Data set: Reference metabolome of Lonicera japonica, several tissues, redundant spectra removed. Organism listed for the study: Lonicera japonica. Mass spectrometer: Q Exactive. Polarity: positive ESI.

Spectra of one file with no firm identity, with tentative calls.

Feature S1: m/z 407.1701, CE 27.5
91.0548 | 33 C7H7+
103.0546 | 24 C8H7+
107.0496 | 60 C7H7O+
133.0650 | 20 C9H9O+
137.0598 | 43 C8H9O2+
161.0600 | 39 C10H9O2+
163.0755 | 70 C10H11O2+
165.0549 | 34 C9H9O3+
177.0549 | 22 C10H9O3+
179.0704 | 33 C10H11O3+
180.0783 | 22 C10H12O3+•
181.0496 | 100 C9H9O4+
181.0858 | 33 C10H13O3+
208.0730 | 32 C11H12O4+•
215.0702 | 91 C13H11O3+
225.0759 | 38 C11H13O5+
226.0835 | 27 C11H14O5+•
357.1339 | 21 C20H21O6+ loss of CH6O2
Result: [M+H]+ of C21H26O8; a weak lead is COc1cc(CCCO)ccc1OC(CO)C(=O)c1cc(OC)c(O)c(OC)c1 or something close to it.
Ranked candidates for C21H26O8 [M+H]+: COc1cc(CCCO)ccc1OC(CO)C(=O)c1cc(OC)c(O)c(OC)c1 0.38; other 0.62

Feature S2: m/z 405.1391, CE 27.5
69.0343 | 6 C4H5O+
85.0290 | 15 C4H5O2+
91.0547 | 7 C7H7+
95.0496 | 38 C6H7O+
97.0286 | 10 C5H5O2+
123.0442 | 17 C7H7O2+
125.0236 | 70 C6H5O3+
137.0598 | 9 C8H9O2+
139.0389 | 16 C7H7O3+
151.0390 | 36 C8H7O3+
165.0551 | 15 C9H9O3+
167.0339 | 14 C8H7O4+
169.0496 | 9 C8H9O4+
193.0497 | 7 C10H9O4+
211.0602 | 100 C10H11O5+
229.0707 | 45 C10H13O6+
243.0863 | 19 C11H15O6+
259.1108 | 11
Result: [M+H]+ of C17H24O11; a weak lead is Kingiside, COC(=O)C1=COC(OC2OC(CO)C(O)C(O)C2O)C2C(C)OC(=O)CC12 or something close to it. Class: Organooxygen compounds.
Ranked candidates for C17H24O11 [M+H]+: Kingiside, COC(=O)C1=COC(OC2OC(CO)C(O)C(O)C2O)C2C(C)OC(=O)CC12 0.68; COC(=O)C1=COC(OC2OC(CO)C(O)C(O)C2O)C(C2CO2)C1CC=O 0.06; other 0.26

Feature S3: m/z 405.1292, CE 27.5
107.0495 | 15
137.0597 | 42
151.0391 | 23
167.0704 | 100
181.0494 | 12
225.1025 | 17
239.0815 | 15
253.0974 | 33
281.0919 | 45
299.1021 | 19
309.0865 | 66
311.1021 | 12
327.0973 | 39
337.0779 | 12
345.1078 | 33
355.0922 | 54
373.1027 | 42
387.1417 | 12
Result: Mass differences fit C2H4O2 to 345.1078. By mass alone: 107.0495 C7H7O+.

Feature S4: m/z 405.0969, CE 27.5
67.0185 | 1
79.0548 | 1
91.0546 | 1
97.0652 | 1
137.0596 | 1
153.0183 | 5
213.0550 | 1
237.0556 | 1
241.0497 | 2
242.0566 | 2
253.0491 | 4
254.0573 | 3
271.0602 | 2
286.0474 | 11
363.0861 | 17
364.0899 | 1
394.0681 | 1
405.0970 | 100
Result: Formula candidates: C23H17O7+ (score 0.86, explains 82%). Top candidate: [M+H]+ of C23H16O7. If C23H17O7+: fragments: 363.0861 C21H15O6+, 271.0602 C15H11O5+, 253.0491 C15H9O4+, 241.0497 C14H9O4+, 237.0556 C15H9O3+, 213.0550 C13H9O3+, 153.0183 C7H5O4+, 137.0596 C8H9O2+, 91.0546 C7H7+, 79.0548 C6H7+, 67.0185 C4H3O+.

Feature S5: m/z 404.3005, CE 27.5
55.0550 | 69 C4H7+
67.0549 | 68 C5H7+
69.9468 | 85
69.9510 | 36
79.0547 | 61 C6H7+
81.0704 | 100 C6H9+
83.0861 | 50 C6H11+
91.0546 | 63 C7H7+
93.0703 | 56 C7H9+
95.0860 | 57 C7H11+
97.1018 | 47 C7H13+
99.0810 | 42 C6H11O+
105.0702 | 46 C8H9+
107.0859 | 36 C8H11+
119.0859 | 32 C9H11+
189.1118 | 42 C9H17O4+
216.1469 | 32
269.1747 | 58
Result: C21H42NO6+; most likely C21H38O6 as [M+NH4]+. No structure assigned.

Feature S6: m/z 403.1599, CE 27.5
59.0499 | 18 C3H7O+
70.0825 | 24
79.0548 | 26 C6H7+
85.0290 | 16 C4H5O2+
95.0496 | 15 C6H7O+
103.0550 | 9 C8H7+
107.0496 | 86 C7H7O+
109.0288 | 100 C6H5O2+
109.0652 | 10 C7H9O+
121.0652 | 20 C8H9O+
123.0443 | 18 C7H7O2+
139.0386 | 32 C7H7O3+
149.0593 | 31 C9H9O2+
151.0387 | 24 C8H7O3+
165.0547 | 94 C9H9O3+
167.0706 | 14 C9H11O3+
177.0548 | 98 C10H9O3+
209.0807 | 72 C11H13O4+
Result: C18H27O10+; most likely C18H26O10 as [M+H]+. No structure assigned.

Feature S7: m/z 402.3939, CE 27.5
57.0708 | 8 C4H9+
58.0658 | 2 C3H8N+
70.0659 | 16 C4H8N+
71.0864 | 4 C5H11+
85.1017 | 1
88.0763 | 21 C4H10NO+
102.0918 | 13 C5H12NO+
340.3573 | 40 C22H46NO+ loss of C2H6O2
341.3604 | 3
384.3843 | 2 C24H50NO2+ loss of H2O
402.3939 | 100 C24H52NO3+ (precursor)
Result: [M+H]+ of C24H51NO3; a weak lead is 2-[2-(2-hydroxyethoxy)ethyl-octadecylamino]ethanol, CCCCCCCCCCCCCCCCCCN(CCO)CCOCCO or something close to it. Class: Organonitrogen compounds.
Ranked candidates for C24H51NO3 [M+H]+: 2-[2-(2-hydroxyethoxy)ethyl-octadecylamino]ethanol, CCCCCCCCCCCCCCCCCCN(CCO)CCOCCO 0.64; other 0.36

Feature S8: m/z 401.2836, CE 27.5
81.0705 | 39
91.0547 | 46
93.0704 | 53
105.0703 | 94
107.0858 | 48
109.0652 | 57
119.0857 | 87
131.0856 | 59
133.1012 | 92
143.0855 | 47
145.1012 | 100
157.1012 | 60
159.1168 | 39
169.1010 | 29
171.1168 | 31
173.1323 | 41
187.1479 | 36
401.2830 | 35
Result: Formula candidates: C29H37O+ (score 0.89, explains 96%); C21H41N2O3S+ (score 0.11, explains 96%). If C29H37O+: fragments: 187.1479 C14H19+, 173.1323 C13H17+, 171.1168 C13H15+, 169.1010 C13H13+, 159.1168 C12H15+, 157.1012 C12H13+, 145.1012 C11H13+, 143.0855 C11H11+, 133.1012 C10H13+, 131.0856 C10H11+, 119.0857 C9H11+, 109.0652 C7H9O+, 107.0858 C8H11+, 105.0703 C8H9+, 93.0704 C7H9+, 91.0547 C7H7+, 81.0705 C6H9+.

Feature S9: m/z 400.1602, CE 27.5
79.0550 | 40 C6H7+
81.0341 | 23 C5H5O+
81.0704 | 30 C6H9+
85.0290 | 34 C4H5O2+
91.0548 | 37 C7H7+
97.0290 | 23 C5H5O2+
107.0495 | 100 C7H7O+
108.0449 | 31 C6H6NO+
109.0651 | 68 C7H9O+
137.0598 | 41 C8H9O2+
139.0389 | 22 C7H7O3+
140.0705 | 55 C7H10NO2+
165.0547 | 34 C9H9O3+
167.0706 | 32 C9H11O3+
168.0652 | 36 C8H10NO3+
196.0972 | 24 C10H14NO3+
220.0954 | 28
238.1065 | 49
Result: Ion formula probably C18H26NO9+.

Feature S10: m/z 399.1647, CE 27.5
57.0343 | 8 C3H5O+
69.0343 | 10 C4H5O+
81.0342 | 5 C5H5O+
85.0290 | 26 C4H5O2+
97.0289 | 9 C5H5O2+
103.0546 | 54 C8H7+
109.0286 | 3
127.0392 | 7 C6H7O3+
131.0492 | 100 C9H7O+
145.0495 | 4
148.0518 | 12 C9H8O2+•
161.0597 | 3
163.0753 | 44 C10H11O2+
Result: [M+H-H2O]+ of C19H28O10; a weak lead is COc1cc(C=CCO)ccc1OC(CO)COC1OC(CO)C(O)C(O)C1O or something close to it.
Ranked candidates for C19H28O10 [M+H-H2O]+: COc1cc(C=CCO)ccc1OC(CO)COC1OC(CO)C(O)C(O)C1O 0.14; COc1cc(C=CCOC(CO)COC2OC(CO)C(O)C(O)C2O)ccc1O 0.04; other 0.82

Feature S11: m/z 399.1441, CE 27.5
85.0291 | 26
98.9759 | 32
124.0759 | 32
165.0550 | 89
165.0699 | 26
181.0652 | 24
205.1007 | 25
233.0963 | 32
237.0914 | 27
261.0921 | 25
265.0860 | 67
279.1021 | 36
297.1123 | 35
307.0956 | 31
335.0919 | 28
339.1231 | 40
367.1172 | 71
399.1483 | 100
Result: Mass differences fit C2H4O2 to 339.1231, C6H10O5 to 237.0914. Formula candidates: C22H23O7+ (score 0.79, explains 77%). Top candidate: [M+H]+ of C22H22O7. If C22H23O7+: fragment formulas: 367.1172 C21H19O6+, 339.1231 C20H19O5+, 335.0919 C20H15O5+, 297.1123 C18H17O4+, 279.1021 C18H15O3+, 265.0860 C17H13O3+, 261.0921 C18H13O2+, 237.0914 C16H13O2+, 233.0963 C17H13O+, 205.1007 C16H13+, 181.0652 C13H9O+, 165.0699 C13H9+, 165.0550 C9H9O3+, 85.0291 C4H5O2+.

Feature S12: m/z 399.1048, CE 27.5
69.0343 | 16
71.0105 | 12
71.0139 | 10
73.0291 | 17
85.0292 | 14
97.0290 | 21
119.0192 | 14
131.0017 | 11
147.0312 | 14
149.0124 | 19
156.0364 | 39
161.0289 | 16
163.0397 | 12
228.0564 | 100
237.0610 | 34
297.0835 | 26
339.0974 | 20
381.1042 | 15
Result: By mass alone: 97.0290 C5H5O2+, 73.0291 C3H5O2+.

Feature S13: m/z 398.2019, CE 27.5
57.0343 | 46 C3H5O+
61.0292 | 15 C2H5O2+
69.0343 | 40 C4H5O+
69.0707 | 14 C5H9+
73.0292 | 94 C3H5O2+
81.0705 | 10 C6H9+
85.0290 | 100 C4H5O2+
97.0289 | 66 C5H5O2+
109.0291 | 9 C6H5O2+
111.0808 | 9 C7H11O+
115.0393 | 65 C5H7O3+
127.0391 | 33 C6H7O3+
133.0495 | 20 C5H9O4+
145.0495 | 60 C6H9O4+
163.0601 | 55 C6H11O5+
195.1015 | 15 C11H15O3+
213.1123 | 14 C11H17O4+
259.0813 | 10
Result: [M+NH4]+ of C16H28O10; a weak lead is C=C(C)CCOC1OC(COC2OCC(O)C(O)C2O)C(O)C(O)C1O or something close to it. Class: Fatty Acyls.

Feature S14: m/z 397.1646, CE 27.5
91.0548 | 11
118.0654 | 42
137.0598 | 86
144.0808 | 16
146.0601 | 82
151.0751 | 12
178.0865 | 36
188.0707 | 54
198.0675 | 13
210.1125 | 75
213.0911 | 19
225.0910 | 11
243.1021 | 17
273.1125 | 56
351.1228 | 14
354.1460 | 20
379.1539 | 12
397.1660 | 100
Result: Mass differences fit H2O to 379.1539, C2H6O to 351.1228. By mass alone: 144.0808 C10H10N+, 118.0654 C8H8N+, 91.0548 C7H7+.

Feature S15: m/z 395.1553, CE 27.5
56.9656 | 10
57.0344 | 15 C3H5O+
69.0343 | 20 C4H5O+
81.0342 | 19 C5H5O+
85.0291 | 100 C4H5O2+
97.0289 | 21 C5H5O2+
98.9758 | 24
99.0446 | 17 C5H7O2+
109.0290 | 9 C6H5O2+
113.0601 | 28 C6H9O2+
116.9862 | 15
127.0392 | 37 C6H7O3+
137.0599 | 16 C8H9O2+
141.0547 | 21 C7H9O3+
147.0435 | 14 C9H7O2+
159.0653 | 53 C7H11O4+
233.1020 | 90 C10H17O6+
237.0276 | 11
Result: Ion formula probably C16H27O11+.

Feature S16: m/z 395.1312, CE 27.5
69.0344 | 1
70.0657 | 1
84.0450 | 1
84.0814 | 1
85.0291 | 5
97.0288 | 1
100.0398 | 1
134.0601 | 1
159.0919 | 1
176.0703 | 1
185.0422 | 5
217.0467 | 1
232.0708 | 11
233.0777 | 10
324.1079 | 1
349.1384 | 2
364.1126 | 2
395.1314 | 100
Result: By mass alone: 159.0919 C10H11N2+, 100.0398 C4H6NO2+, 97.0288 C5H5O2+, 85.0291 C4H5O2+, 84.0814 C5H10N+, 84.0450 C4H6NO+, 70.0657 C4H8N+. Formula candidates: C15H19N6O7+ (score 0.15, explains 90%).

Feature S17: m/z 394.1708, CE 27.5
69.0343 | 14 C4H5O+
81.0706 | 26 C6H9+
85.0290 | 34 C4H5O2+
91.0549 | 10 C7H7+
95.0496 | 9 C6H7O+
97.0289 | 15 C5H5O2+
105.0701 | 11 C8H9+
109.0652 | 57 C7H9O+
120.0809 | 15
123.0808 | 12 C8H11O+
133.0646 | 15 C9H9O+
137.0598 | 20 C8H9O2+
151.0754 | 33 C9H11O2+
155.0706 | 13 C8H11O3+
161.0597 | 11 C10H9O2+
179.0704 | 100 C10H11O3+
197.0810 | 52 C10H13O4+
215.0916 | 73 C10H15O5+
Result: [M+NH4]+ of C16H24O10; a weak lead is loganic acid, CC1C(O)CC2C(C(=O)O)=COC(OC3OC(CO)C(O)C(O)C3O)C21 or something close to it.
Ranked candidates for C16H24O10 [M+NH4]+: loganic acid, CC1C(O)CC2C(C(=O)O)=COC(OC3OC(CO)C(O)C(O)C3O)C21 0.24; Adoxosidic acid, O=C(O)C1=COC(OC2OC(CO)C(O)C(O)C2O)C2C(CO)CCC12 0.03; other 0.73

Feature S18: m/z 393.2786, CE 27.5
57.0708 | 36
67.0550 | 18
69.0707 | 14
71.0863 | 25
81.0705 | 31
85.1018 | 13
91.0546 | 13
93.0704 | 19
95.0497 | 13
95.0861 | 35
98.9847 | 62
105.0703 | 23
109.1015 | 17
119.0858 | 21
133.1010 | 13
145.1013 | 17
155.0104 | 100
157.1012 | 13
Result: By mass alone: 157.1012 C12H13+, 145.1013 C11H13+, 133.1010 C10H13+, 119.0858 C9H11+, 109.1015 C8H13+, 105.0703 C8H9+, 95.0861 C7H11+, 95.0497 C6H7O+, 93.0704 C7H9+, 91.0546 C7H7+, 85.1018 C6H13+, 81.0705 C6H9+.

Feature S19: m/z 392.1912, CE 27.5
69.0342 | 8 C4H5O+
70.0658 | 16
79.0549 | 7 C6H7+
85.0291 | 15 C4H5O2+
86.0970 | 6
91.0546 | 8 C7H7+
103.0544 | 9 C8H7+
105.0698 | 5 C8H9+
107.0496 | 53 C7H7O+
135.0804 | 15 C9H11O+
137.0595 | 8 C8H9O2+
138.0630 | 5
151.0389 | 9 C8H7O3+
163.0755 | 44 C10H11O2+
167.0703 | 98 C9H11O3+
195.1021 | 35 C11H15O3+
213.1120 | 100 C11H17O4+
230.1026 | 5 C10H16NO5+
Result: [M+NH4]+ of C17H26O9; a weak lead is Dihydrosyringin, COc1cc(CCCO)cc(OC)c1OC1OC(CO)C(O)C(O)C1O or something close to it. Class: Organooxygen compounds.
Ranked candidates for C17H26O9 [M+NH4]+: Dihydrosyringin, COc1cc(CCCO)cc(OC)c1OC1OC(CO)C(O)C(O)C1O 0.56; other 0.44

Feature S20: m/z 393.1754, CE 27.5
55.0551 | 100 C4H7+
57.0344 | 18 C3H5O+
61.0292 | 6 C2H5O2+
69.0343 | 20 C4H5O+
71.0500 | 10 C4H7O+
73.0291 | 45 C3H5O2+
81.0341 | 6 C5H5O+
83.0862 | 59 C6H11+
85.0291 | 22 C4H5O2+
97.0289 | 55 C5H5O2+
111.0442 | 6 C6H7O2+
115.0393 | 26 C5H7O3+
133.0497 | 35 C5H9O4+
147.0441 | 7 C9H7O2+
163.0392 | 18 C9H7O3+
179.0548 | 9 C6H11O6+
202.0500 | 16
220.0609 | 8
Result: C17H29O10+; most likely C17H28O10 as [M+H]+. No structure assigned.

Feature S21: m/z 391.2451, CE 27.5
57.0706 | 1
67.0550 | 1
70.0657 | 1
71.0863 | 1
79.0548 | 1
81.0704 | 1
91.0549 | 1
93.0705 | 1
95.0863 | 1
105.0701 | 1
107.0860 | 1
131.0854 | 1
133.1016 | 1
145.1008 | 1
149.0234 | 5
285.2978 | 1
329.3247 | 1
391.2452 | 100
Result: By mass alone: 133.1016 C10H13+, 131.0854 C10H11+, 107.0860 C8H11+, 105.0701 C8H9+, 95.0863 C7H11+, 93.0705 C7H9+, 91.0549 C7H7+, 81.0704 C6H9+, 79.0548 C6H7+, 70.0657 C4H8N+.

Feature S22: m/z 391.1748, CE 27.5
55.0550 | 21 C4H7+
67.0551 | 30 C5H7+
69.0706 | 19 C5H9+
79.0548 | 24 C6H7+
81.0706 | 42 C6H9+
93.0703 | 29 C7H9+
95.0861 | 26 C7H11+
97.0653 | 20 C6H9O+
105.0703 | 24 C8H9+
107.0857 | 29 C8H11+
109.0652 | 26 C7H9O+
109.1014 | 19 C8H13+
119.0857 | 22 C9H11+
121.1013 | 22 C9H13+
149.0233 | 67 C8H5O3+
177.1278 | 26 C12H17O+
264.2324 | 100
373.2845 | 100
Result: Ion formula probably C21H27O7+.

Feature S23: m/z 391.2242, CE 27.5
55.0187 | 9 C3H3O+
55.0551 | 27 C4H7+
57.0708 | 10 C4H9+
67.0551 | 20 C5H7+
69.0707 | 34 C5H9+
79.0549 | 12 C6H7+
81.0705 | 24 C6H9+
83.0862 | 28 C6H11+
93.0705 | 15 C7H9+
95.0860 | 17 C7H11+
97.1016 | 17 C7H13+
98.9846 | 87 H4O4P+
107.0859 | 8 C8H11+
121.1015 | 17 C9H13+
135.1169 | 14 C10H15+
155.0104 | 100 C3H8O5P+
219.2109 | 11 C16H27+
237.2211 | 25 C16H29O+
Result: Ion formula probably C19H36O6P+.

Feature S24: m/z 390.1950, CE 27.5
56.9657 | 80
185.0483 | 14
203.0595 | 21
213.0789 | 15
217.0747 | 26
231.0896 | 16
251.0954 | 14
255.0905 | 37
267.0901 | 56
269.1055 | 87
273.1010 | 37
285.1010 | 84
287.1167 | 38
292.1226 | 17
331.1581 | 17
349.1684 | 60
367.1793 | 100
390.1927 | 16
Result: Reads as metal adduct ion.

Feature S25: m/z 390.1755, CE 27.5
69.0343 | 15 C4H5O+
85.0291 | 22 C4H5O2+
86.0606 | 11 C4H8NO+
91.0549 | 24 C7H7+
94.0658 | 20 C6H8N+
96.0816 | 13 C6H10N+
112.0760 | 13 C6H10NO+
121.0650 | 11 C8H9O+
122.0605 | 12 C7H8NO+
124.0760 | 61 C7H10NO+
147.0439 | 23 C9H7O2+
164.1077 | 14 C10H14NO+
165.0549 | 15 C9H9O3+
192.1023 | 16 C11H14NO2+
193.0496 | 36 C10H9O4+
210.0803 | 12
210.1126 | 100 C11H16NO3+
228.0871 | 21 C10H14NO5+
Result: C17H28NO9+; most likely C17H27NO9 as [M+H]+. No structure assigned.
